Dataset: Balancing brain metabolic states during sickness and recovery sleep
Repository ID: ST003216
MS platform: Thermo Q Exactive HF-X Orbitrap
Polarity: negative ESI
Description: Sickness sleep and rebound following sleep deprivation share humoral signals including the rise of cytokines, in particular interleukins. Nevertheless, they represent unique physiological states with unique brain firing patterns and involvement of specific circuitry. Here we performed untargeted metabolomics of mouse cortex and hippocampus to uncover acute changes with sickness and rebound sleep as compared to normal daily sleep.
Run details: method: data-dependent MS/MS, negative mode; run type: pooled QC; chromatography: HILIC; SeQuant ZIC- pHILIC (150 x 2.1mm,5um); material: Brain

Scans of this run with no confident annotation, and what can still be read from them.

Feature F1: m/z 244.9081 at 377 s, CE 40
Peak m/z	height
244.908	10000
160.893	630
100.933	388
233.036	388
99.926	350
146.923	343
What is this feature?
Ion formula probably C8Cl3N2O-.

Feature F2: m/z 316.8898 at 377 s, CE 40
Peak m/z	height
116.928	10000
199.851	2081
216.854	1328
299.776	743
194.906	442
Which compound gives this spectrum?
Likely inorganic or metal-containing ion. (p = 0.80) The spectrum may be mixed.

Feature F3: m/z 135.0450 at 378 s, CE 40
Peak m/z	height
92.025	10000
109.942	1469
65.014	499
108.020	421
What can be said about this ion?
Ion C8H7O2-, likely [M-H]- of C8H8O2; structure open. The spectrum may be mixed.

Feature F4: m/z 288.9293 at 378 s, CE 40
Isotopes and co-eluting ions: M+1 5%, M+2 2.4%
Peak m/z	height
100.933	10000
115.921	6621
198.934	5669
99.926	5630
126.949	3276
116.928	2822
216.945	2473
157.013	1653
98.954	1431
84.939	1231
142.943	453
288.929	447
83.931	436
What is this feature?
Likely inorganic or metal-containing ion. (p = 0.80)

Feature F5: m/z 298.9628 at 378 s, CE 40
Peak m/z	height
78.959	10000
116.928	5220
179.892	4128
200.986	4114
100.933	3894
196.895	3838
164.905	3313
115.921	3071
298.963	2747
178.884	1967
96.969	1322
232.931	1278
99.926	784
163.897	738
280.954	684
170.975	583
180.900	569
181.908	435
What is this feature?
Likely inorganic or metal-containing ion. (p = 0.80)

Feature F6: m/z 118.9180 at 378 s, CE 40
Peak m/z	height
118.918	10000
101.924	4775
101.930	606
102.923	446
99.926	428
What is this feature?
Likely inorganic or metal-containing ion. (p = 0.80) The spectrum may be mixed.

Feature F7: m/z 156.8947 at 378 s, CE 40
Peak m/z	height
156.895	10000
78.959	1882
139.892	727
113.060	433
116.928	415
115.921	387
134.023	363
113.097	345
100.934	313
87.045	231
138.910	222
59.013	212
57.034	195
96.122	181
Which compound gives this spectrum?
Likely inorganic or metal-containing ion. (p = 0.80) The spectrum may be mixed.

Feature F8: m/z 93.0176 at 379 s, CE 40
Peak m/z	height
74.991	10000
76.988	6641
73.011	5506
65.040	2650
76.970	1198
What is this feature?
Precursor loses HF to 73.011. The spectrum may be mixed.

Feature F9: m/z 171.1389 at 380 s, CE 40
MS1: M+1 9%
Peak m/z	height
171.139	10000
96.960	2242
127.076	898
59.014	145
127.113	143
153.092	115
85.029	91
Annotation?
Ion C10H19O2-, likely [M-H]- of C10H20O2; structure open.

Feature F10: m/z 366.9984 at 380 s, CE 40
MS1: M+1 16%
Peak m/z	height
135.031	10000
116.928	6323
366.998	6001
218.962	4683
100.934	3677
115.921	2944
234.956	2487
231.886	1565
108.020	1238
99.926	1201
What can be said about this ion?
Likely inorganic or metal-containing ion. (p = 0.80)

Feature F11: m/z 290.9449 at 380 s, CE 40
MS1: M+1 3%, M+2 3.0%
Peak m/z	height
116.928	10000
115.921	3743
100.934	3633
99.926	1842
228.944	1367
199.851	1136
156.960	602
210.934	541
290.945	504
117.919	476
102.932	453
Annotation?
Likely inorganic or metal-containing ion. (p = 0.80)

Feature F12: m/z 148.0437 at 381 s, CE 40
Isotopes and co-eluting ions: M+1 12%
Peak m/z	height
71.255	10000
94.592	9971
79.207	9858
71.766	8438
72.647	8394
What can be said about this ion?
Ion formula probably C5H10NO2S-. This ion alone may not settle the call. Some main peaks are unassigned, so the spectrum may be mixed.

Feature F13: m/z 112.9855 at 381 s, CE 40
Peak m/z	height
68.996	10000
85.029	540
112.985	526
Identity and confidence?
Likely Trifluoroacetic acid, O=C(O)C(F)(F)F (C2HF3O2, [M-H]-). Likely class: Carboxylic acids and derivatives. A better scan would help confirm this. (p = 0.77).
Annotated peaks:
  112.985 C2F3O2- precursor
  68.996 CF3- (CO2 lost)
Ranked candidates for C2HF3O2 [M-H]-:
  Trifluoroacetic acid, O=C(O)C(F)(F)F: 0.77
  something else: 0.23

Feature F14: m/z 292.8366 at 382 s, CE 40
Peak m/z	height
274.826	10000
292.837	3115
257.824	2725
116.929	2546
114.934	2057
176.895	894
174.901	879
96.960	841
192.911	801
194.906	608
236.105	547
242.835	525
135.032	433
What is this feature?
Likely inorganic or metal-containing ion. (p = 0.80)

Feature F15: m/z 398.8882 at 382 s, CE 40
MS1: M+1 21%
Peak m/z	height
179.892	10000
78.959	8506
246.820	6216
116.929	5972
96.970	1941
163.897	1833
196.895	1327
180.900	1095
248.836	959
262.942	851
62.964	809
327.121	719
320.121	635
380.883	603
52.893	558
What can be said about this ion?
Likely inorganic or metal-containing ion. (p = 0.80)

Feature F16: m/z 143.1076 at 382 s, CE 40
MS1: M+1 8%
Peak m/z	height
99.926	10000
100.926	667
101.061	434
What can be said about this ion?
Ion C8H15O2-, likely [M-H]- of C8H16O2; structure open. Some main peaks are unassigned, so the spectrum may be mixed.

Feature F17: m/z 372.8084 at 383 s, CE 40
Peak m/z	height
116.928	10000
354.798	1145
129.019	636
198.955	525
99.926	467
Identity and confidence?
Likely inorganic or metal-containing ion. (p = 0.80)

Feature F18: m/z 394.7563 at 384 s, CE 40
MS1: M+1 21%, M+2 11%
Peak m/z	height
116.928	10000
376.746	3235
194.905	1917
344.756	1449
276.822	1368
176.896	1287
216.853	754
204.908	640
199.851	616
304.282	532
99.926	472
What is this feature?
Likely inorganic or metal-containing ion. (p = 0.80)

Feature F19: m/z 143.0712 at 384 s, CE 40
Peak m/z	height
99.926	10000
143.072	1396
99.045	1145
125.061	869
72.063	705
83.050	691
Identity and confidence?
Composition C7H11O3-; not identified further. The spectrum may be mixed.
